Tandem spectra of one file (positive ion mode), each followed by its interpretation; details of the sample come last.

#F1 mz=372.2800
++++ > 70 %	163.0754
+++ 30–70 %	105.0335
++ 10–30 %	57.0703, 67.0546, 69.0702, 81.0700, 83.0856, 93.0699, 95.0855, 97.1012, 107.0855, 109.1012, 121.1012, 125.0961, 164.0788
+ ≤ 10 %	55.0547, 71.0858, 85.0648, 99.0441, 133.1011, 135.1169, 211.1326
Tentative composition C21H39O5+. What was isolated is the M+1 isotope of that ion. Estimated probability 0.67. Retention time: 4.2 min.

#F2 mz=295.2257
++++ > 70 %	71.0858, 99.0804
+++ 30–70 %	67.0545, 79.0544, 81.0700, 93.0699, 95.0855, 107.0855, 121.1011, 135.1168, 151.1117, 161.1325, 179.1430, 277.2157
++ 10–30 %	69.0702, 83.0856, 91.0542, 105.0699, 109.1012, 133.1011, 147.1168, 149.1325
Tentatively the lipid FA 18:3;O (C18H30O3, [M+H]+). Estimated probability 0.54. Retention time: 4.2 min.
Peaks:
67.0545 C5H7+
69.0702 C5H9+
71.0858 C5H11+
79.0544 C6H7+
81.0700 C6H9+
83.0856 C6H11+
91.0542 C7H7+
93.0699 C7H9+
95.0855 C7H11+
99.0804 C6H11O+
105.0699 C8H9+
107.0855 C8H11+
109.1012 C8H13+
135.1168 C10H15+
147.1168 C11H15+
149.1325 C11H17+
151.1117 C10H15O+
161.1325 C12H17+
179.1430 C12H19O+
277.2157 C18H29O2+ (H2O lost)

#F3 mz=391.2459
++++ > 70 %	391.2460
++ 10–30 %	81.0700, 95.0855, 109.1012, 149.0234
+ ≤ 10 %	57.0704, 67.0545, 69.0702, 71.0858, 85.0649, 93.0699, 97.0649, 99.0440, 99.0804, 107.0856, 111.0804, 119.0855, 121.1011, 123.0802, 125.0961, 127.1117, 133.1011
Likely formula C21H36O5 ([M+Na]+, ion C21H36NaO5+). Estimated probability 0.78. Retention time: 4.1 min.
Peaks:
57.0704 C4H9+
67.0545 C5H7+
69.0702 C5H9+
71.0858 C5H11+
81.0700 C6H9+
85.0649 C5H9O+
93.0699 C7H9+
95.0855 C7H11+
97.0649 C6H9O+
99.0440 C5H7O2+
99.0804 C6H11O+
107.0856 C8H11+
109.1012 C8H13+
111.0804 C7H11O+
119.0855 C9H11+
127.1117 C8H15O+
149.0234 C8H5O3+
391.2460 precursor

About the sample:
Organism: Homo sapiens
Acquired on: Q Exactive
Extract: ethanol-water (9:1)
Time: day 1
Method: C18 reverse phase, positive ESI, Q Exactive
Material: oral cavity swab
Accession: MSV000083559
